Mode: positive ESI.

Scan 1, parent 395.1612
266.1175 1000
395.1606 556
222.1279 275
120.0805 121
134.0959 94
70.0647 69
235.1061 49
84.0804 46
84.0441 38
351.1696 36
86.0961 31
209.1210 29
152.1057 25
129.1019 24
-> Losses from the precursor: C5H7NO3 to 266.1175. Fragments with one fitting formula: 134.0959 C9H12N+, 120.0805 C8H10N+, 70.0647 C4H8N+. Ranked ion formulas (unconfirmed): C22H23N2O5+ (score 0.35, explains 86%). RT = 2.1 min

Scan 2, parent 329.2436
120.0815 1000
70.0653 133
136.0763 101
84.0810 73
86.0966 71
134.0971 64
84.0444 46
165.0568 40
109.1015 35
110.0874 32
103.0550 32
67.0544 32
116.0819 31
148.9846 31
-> Fragments with one fitting formula: 86.0966 C5H12N+, 84.0810 C5H10N+, 70.0653 C4H8N+. RT = 3.0 min

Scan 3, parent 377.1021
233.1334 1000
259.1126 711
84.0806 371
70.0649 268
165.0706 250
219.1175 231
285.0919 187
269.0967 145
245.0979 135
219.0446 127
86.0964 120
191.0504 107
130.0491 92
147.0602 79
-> Fragments with one fitting formula: 130.0491 C5H8NO3+, 86.0964 C5H12N+, 84.0806 C5H10N+, 70.0649 C4H8N+. RT = 2.9 min

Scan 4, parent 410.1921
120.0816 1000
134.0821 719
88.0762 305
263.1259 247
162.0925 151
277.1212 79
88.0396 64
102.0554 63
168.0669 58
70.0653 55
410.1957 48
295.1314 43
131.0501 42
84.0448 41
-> Fragments with one fitting formula: 102.0554 C4H8NO2+, 88.0762 C4H10NO+, 88.0396 C3H6NO2+, 70.0653 C4H8N+. RT = 2.6 min

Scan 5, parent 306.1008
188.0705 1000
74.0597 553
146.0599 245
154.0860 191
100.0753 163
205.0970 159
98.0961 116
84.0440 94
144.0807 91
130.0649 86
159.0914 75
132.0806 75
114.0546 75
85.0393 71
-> Fragments with one fitting formula: 159.0914 C10H11N2+, 154.0860 C8H12NO2+, 144.0807 C10H10N+, 132.0806 C9H10N+, 130.0649 C9H8N+, 114.0546 C5H8NO2+, 98.0961 C6H12N+, 85.0393 C3H5N2O+, 84.0440 C4H6NO+, 74.0597 C3H8NO+. Ranked ion formulas (unconfirmed): C15H17ClN3O2+ (score 0.45, explains 94%). RT = 3.0 min

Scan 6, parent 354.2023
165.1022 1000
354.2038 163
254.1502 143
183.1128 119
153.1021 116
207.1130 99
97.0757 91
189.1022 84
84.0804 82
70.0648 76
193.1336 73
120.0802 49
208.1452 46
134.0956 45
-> Best ion formula, uncertain: C17H28N3O5+. Estimated probability 0.59. RT = 2.2 min.
Fragment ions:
- 354.2038 = C17H28N3O5+ (precursor)
- 254.1502 = C12H20N3O3+
- 207.1130 = C11H15N2O2+
- 193.1336 = C11H17N2O+
- 189.1022 = C11H13N2O+
- 183.1128 = C9H15N2O2+
- 165.1022 = C9H13N2O+
- 153.1021 = C8H13N2O+
- 134.0956 = C9H12N+
- 120.0802 = C8H10N+
- 97.0757 = C5H9N2+
- 84.0804 = C5H10N+
- 70.0648 = C4H8N+

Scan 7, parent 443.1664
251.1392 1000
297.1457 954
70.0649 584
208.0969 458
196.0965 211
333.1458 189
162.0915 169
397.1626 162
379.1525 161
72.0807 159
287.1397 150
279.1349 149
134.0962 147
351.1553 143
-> Best ion formula, uncertain: C19H27N2O10+. Estimated probability 0.51. RT = 3.0 min.
Fragment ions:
- 351.1553 = C17H23N2O6+
- 287.1397 = C16H19N2O3+
- 251.1392 = C13H19N2O3+
- 208.0969 = C11H14NO3+
- 196.0965 = C10H14NO3+
- 162.0915 = C10H12NO+
- 134.0962 = C9H12N+
- 72.0807 = C4H10N+
- 70.0649 = C4H8N+

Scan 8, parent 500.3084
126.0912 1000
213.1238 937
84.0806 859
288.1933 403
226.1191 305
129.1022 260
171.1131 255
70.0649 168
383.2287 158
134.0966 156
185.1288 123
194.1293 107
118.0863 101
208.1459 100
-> Fragments with one fitting formula: 171.1131 C8H15N2O2+, 134.0966 C9H12N+, 129.1022 C6H13N2O+, 126.0912 C7H12NO+, 118.0863 C5H12NO2+, 84.0806 C5H10N+, 70.0649 C4H8N+. Ranked ion formulas (unconfirmed): C23H42N5O7+ (score 0.10, explains 92%). RT = 2.8 min

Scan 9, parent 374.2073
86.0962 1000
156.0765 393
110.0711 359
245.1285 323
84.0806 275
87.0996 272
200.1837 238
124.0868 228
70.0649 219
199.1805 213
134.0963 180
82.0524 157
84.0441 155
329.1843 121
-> Best ion formula, uncertain: C20H28N3O4+. Estimated probability 0.51. RT = 3.0 min.
Fragment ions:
- 329.1843 = C19H25N2O3+
- 245.1285 = C14H17N2O2+
- 199.1805 = C11H23N2O+
- 156.0765 = C6H10N3O2+
- 134.0963 = C9H12N+
- 124.0868 = C6H10N3+
- 110.0711 = C5H8N3+
- 86.0962 = C5H12N+
- 84.0806 = C5H10N+
- 84.0441 = C4H6NO+
- 70.0649 = C4H8N+

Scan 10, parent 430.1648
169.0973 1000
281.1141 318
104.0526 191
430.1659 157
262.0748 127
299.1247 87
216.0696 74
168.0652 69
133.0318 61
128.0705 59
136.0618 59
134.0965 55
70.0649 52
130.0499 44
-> Fragments with one fitting formula: 169.0973 C8H13N2O2+, 168.0652 C8H10NO3+, 136.0618 C5H6N5+, 134.0965 C9H12N+, 128.0705 C6H10NO2+, 70.0649 C4H8N+. RT = 2.7 min

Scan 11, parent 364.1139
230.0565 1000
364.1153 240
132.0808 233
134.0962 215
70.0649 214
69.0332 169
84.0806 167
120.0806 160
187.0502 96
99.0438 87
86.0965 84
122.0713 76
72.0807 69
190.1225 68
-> [M+H]+ of C16H17N3O7, probably 8-Hydroxy-5-deazaflavin, O=c1ccc2cc3c(=O)[nH]c(=O)[nH]c3n(CC(O)C(O)C(O)CO)c-2c1. Estimated probability 0.71. RT = 2.6 min.
Chance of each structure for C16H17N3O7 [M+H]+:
- 8-Hydroxy-5-deazaflavin, O=c1ccc2cc3c(=O)[nH]c(=O)[nH]c3n(CC(O)C(O)C(O)CO)c-2c1 (71%)
- not listed (29%)
Fragment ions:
- 364.1153 = C16H18N3O7+ (precursor)
- 230.0565 = C11H8N3O3+ (piece *n1c2cc(=O)ccc-2cc2c(=O)[nH]c(=O)[nH]c21)
- 190.1225 = C12H16NO+
- 187.0502 = C10H7N2O2+
- 134.0962 = C9H12N+
- 132.0808 = C9H10N+
- 122.0713 = C6H8N3+
- 120.0806 = C8H10N+
- 99.0438 = C5H7O2+
- 86.0965 = C5H12N+
- 84.0806 = C5H10N+
- 72.0807 = C4H10N+
- 70.0649 = C4H8N+
- 69.0332 = C4H5O+

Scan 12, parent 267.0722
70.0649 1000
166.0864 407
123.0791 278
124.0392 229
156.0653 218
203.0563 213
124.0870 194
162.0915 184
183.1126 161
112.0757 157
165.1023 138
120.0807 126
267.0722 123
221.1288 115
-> Losses from the precursor: CH2O2 + H2O to 203.0563. Fragments with one fitting formula: 156.0653 C7H10NO3+, 124.0870 C6H10N3+, 124.0392 C6H6NO2+, 120.0807 C8H10N+, 112.0757 C6H10NO+, 70.0649 C4H8N+. RT = 2.9 min

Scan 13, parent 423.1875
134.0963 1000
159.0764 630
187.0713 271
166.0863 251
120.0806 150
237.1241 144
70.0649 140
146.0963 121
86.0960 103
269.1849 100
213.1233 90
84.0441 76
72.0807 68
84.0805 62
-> Best ion formula, uncertain: C19H27N4O7+. Estimated probability 0.53. RT = 3.1 min.
Fragment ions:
- 237.1241 = C12H17N2O3+
- 213.1233 = C10H17N2O3+
- 187.0713 = C7H11N2O4+
- 166.0863 = C9H12NO2+
- 159.0764 = C6H11N2O3+
- 146.0963 = C10H12N+
- 134.0963 = C9H12N+
- 120.0806 = C8H10N+
- 86.0960 = C5H12N+
- 84.0805 = C5H10N+
- 84.0441 = C4H6NO+
- 72.0807 = C4H10N+
- 70.0649 = C4H8N+

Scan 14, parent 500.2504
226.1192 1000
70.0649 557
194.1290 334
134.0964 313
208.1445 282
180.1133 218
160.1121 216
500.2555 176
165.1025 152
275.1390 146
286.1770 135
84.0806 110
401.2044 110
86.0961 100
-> Fragments with one fitting formula: 165.1025 C9H13N2O+, 160.1121 C11H14N+, 134.0964 C9H12N+, 86.0961 C5H12N+, 84.0806 C5H10N+, 70.0649 C4H8N+. Ranked ion formulas (unconfirmed): C25H34N5O6+ (score 0.12, explains 96%). RT = 3.3 min

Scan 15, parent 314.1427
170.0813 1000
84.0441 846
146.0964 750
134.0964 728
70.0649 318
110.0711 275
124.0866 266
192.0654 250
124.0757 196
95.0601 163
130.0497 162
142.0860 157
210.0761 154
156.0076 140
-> Fragments with one fitting formula: 170.0813 C8H12NO3+, 146.0964 C10H12N+, 142.0860 C7H12NO2+, 134.0964 C9H12N+, 130.0497 C5H8NO3+, 124.0866 C6H10N3+, 124.0757 C7H10NO+, 110.0711 C5H8N3+, 95.0601 C5H7N2+, 84.0441 C4H6NO+, 70.0649 C4H8N+. Ranked ion formulas (unconfirmed): C15H24NO4S+ (score 0.43, explains 83%). RT = 2.9 min

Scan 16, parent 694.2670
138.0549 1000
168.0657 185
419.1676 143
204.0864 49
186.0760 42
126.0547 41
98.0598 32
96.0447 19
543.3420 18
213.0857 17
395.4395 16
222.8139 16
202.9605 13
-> Fragments with one fitting formula: 168.0657 C8H10NO3+, 138.0549 C7H8NO2+. Ranked ion formulas (unconfirmed): C28H44N3O17+ (score 0.36, explains 81%); C40H40NO10+ (score 0.11, explains 81%). RT = 2.5 min

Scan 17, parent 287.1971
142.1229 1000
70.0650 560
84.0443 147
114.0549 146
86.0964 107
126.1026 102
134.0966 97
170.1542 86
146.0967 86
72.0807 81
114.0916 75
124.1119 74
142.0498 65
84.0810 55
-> Best ion formula, uncertain: C14H27N2O4+. Estimated probability 0.57. RT = 2.8 min.
Fragment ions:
- 170.1542 = C10H20NO+
- 146.0967 = C10H12N+
- 142.1229 = C8H16NO+
- 142.0498 = C6H8NO3+
- 134.0966 = C9H12N+
- 124.1119 = C8H14N+
- 114.0916 = C6H12NO+
- 114.0549 = C5H8NO2+
- 86.0964 = C5H12N+
- 84.0810 = C5H10N+
- 84.0443 = C4H6NO+
- 72.0807 = C4H10N+
- 70.0650 = C4H8N+

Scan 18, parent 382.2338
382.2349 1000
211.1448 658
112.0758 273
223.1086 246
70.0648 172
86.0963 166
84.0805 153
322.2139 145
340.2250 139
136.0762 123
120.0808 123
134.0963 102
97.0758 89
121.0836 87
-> Fragments with one fitting formula: 136.0762 C8H10NO+, 134.0963 C9H12N+, 120.0808 C8H10N+, 112.0758 C6H10NO+, 97.0758 C5H9N2+, 86.0963 C5H12N+, 84.0805 C5H10N+, 70.0648 C4H8N+. RT = 3.3 min

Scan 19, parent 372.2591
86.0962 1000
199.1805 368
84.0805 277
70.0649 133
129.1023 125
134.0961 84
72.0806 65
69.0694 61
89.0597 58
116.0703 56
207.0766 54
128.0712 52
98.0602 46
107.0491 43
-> Best ion formula, uncertain: C16H38NO8+. This scan alone may not settle the call. Estimated probability 0.86. RT = 3.0 min.
Fragment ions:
- 107.0491 = C7H7O+
- 89.0597 = C4H9O2+
- 69.0694 = C5H9+

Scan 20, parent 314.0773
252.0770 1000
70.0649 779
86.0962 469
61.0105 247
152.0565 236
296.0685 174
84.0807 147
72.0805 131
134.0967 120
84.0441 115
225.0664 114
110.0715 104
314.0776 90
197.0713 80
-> C15H12N3O5+; most likely C15H11N3O5 as [M+H]+. No structure assigned. RT = 2.4 min

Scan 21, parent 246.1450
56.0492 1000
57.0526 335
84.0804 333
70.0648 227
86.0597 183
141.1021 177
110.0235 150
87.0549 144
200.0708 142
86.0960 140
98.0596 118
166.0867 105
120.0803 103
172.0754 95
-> Best ion formula, uncertain: C10H20N3O4+. Likely class: Carboxylic acids and derivatives. Estimated probability 0.83. RT = 2.0 min.
Fragment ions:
- 166.0867 = C9H12NO2+
- 141.1021 = C7H13N2O+
- 120.0803 = C8H10N+
- 110.0235 = C5H4NO2+
- 98.0596 = C5H8NO+
- 87.0549 = C3H7N2O+
- 86.0960 = C5H12N+
- 86.0597 = C4H8NO+
- 84.0804 = C5H10N+
- 70.0648 = C4H8N+
- 56.0492 = C3H6N+

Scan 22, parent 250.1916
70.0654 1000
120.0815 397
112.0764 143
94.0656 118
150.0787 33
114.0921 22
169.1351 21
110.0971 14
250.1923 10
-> C14H24N3O+; most likely C14H23N3O as [M+H]+. No structure assigned. Estimated probability 0.77. RT = 2.3 min.
Fragment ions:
- 250.1923 = C14H24N3O+ (precursor)
- 120.0815 = C8H10N+
- 112.0764 = C6H10NO+
- 94.0656 = C6H8N+
- 70.0654 = C4H8N+

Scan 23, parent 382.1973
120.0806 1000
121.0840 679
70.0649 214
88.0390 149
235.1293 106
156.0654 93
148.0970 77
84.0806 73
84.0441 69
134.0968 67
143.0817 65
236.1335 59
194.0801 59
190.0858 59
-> Best ion formula, uncertain: C18H28N3O6+. Estimated probability 0.59. RT = 2.1 min.
Fragment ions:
- 235.1293 = C9H19N2O5+
- 194.0801 = C10H12NO3+
- 190.0858 = C11H12NO2+
- 156.0654 = C7H10NO3+
- 148.0970 = C6H14NO3+
- 143.0817 = C6H11N2O2+
- 134.0968 = C9H12N+
- 120.0806 = C8H10N+
- 88.0390 = C3H6NO2+
- 84.0806 = C5H10N+
- 84.0441 = C4H6NO+
- 70.0649 = C4H8N+

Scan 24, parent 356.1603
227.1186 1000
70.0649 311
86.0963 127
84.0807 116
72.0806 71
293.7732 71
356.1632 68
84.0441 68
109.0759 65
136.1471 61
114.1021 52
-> Best ion formula, uncertain: C19H22N3O4+. Estimated probability 0.51. RT = 3.0 min.
Fragment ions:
- 356.1632 = C19H22N3O4+ (precursor)
- 227.1186 = C14H15N2O+
- 114.1021 = C5H12N3+
- 109.0759 = C6H9N2+
- 86.0963 = C5H12N+
- 84.0807 = C5H10N+
- 84.0441 = C4H6NO+
- 72.0806 = C4H10N+
- 70.0649 = C4H8N+

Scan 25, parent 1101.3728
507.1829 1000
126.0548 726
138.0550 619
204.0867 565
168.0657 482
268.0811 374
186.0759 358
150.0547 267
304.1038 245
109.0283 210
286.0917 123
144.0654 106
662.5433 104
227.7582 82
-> Fragments with one fitting formula: 168.0657 C8H10NO3+, 144.0654 C6H10NO3+, 138.0550 C7H8NO2+, 126.0548 C6H8NO2+, 109.0283 C6H5O2+. RT = 2.5 min

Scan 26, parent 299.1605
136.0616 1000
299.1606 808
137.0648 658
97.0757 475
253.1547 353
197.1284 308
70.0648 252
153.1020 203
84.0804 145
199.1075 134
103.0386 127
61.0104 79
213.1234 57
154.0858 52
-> Losses from the precursor: CH2O2 to 253.1547, C6H10O4 to 153.1020. Fragments with one fitting formula: 154.0858 C8H12NO2+, 153.1020 C8H13N2O+, 136.0616 C5H6N5+, 103.0386 C4H7O3+, 97.0757 C5H9N2+, 84.0804 C5H10N+, 70.0648 C4H8N+. RT = 2.3 min

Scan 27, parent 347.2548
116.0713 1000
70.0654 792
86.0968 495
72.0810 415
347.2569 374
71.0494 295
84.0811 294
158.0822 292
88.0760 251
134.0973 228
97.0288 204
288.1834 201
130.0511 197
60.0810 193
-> Fragments with one fitting formula: 97.0288 C5H5O2+, 88.0760 C4H10NO+, 86.0968 C5H12N+, 84.0811 C5H10N+, 72.0810 C4H10N+, 71.0494 C4H7O+, 70.0654 C4H8N+, 60.0810 C3H10N+. RT = 2.1 min

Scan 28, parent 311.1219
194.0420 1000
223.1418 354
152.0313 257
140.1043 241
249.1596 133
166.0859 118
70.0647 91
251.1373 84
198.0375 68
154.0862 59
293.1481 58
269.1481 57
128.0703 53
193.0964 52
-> C12H20N2NaO6+; most likely C12H20N2O6 as [M+Na]+. No structure assigned. This ion alone may not settle the call. Estimated probability 0.87. RT = 3.4 min.
Fragment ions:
- 223.1418 = C10H20N2NaO2+
- 198.0375 = C6H9NNaO5+
- 194.0420 = C7H9NNaO4+
- 193.0964 = C10H13N2O2+
- 166.0859 = C9H12NO2+
- 154.0862 = C8H12NO2+
- 152.0313 = C5H7NNaO3+
- 140.1043 = C6H15NNaO+
- 128.0703 = C6H10NO2+
- 70.0647 = C4H8N+

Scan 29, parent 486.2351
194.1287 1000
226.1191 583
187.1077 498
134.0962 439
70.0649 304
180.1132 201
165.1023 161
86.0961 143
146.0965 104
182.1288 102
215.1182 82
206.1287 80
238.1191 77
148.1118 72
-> Best ion formula, uncertain: C24H32N5O6+. Estimated probability 0.57. RT = 2.8 min.
Fragment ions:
- 238.1191 = C11H16N3O3+
- 226.1191 = C10H16N3O3+
- 215.1182 = C13H15N2O+
- 206.1287 = C11H16N3O+
- 194.1287 = C10H16N3O+
- 187.1077 = C8H15N2O3+
- 182.1288 = C9H16N3O+
- 180.1132 = C9H14N3O+
- 165.1023 = C9H13N2O+
- 148.1118 = C10H14N+
- 146.0965 = C10H12N+
- 134.0962 = C9H12N+
- 86.0961 = C5H12N+
- 70.0649 = C4H8N+

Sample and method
Source: Amycolatopsis japonicum
Instrument: Orbitrap ID-X
Preparation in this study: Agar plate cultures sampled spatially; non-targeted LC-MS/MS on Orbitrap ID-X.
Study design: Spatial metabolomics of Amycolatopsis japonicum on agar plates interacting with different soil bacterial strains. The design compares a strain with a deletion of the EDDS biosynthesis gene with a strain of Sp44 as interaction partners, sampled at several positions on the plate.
Genotype: EDDS gene deletion mutant
Setting: agar plate
Study: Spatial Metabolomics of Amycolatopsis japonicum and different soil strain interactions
